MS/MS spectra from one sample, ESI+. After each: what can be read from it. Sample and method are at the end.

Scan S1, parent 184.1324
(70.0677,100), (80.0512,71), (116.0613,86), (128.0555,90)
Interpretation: Tentative composition C10H18NO2+. Elutes at 36.6 min.

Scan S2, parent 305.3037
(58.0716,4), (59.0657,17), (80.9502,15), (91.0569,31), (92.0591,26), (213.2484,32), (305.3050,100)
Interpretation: Tentative composition C21H38N+. What was isolated is the M+1 isotope of that ion. Elutes at 36.6 min.

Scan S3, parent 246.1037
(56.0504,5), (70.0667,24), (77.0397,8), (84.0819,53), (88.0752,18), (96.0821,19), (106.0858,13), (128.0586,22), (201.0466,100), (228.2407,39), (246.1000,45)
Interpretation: Mass differences fit C2H7N to 201.0466. Small ions: 106.0858 C4H12NO2+, 96.0821 C6H10N+, 88.0752 C4H10NO+, 77.0397 C6H5+. Elutes at 36.6 min.

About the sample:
Source given for the study: vinegar
MS platform: Agilent 5977B,  TripleTOF5600
Material: commercial vinegar
Title: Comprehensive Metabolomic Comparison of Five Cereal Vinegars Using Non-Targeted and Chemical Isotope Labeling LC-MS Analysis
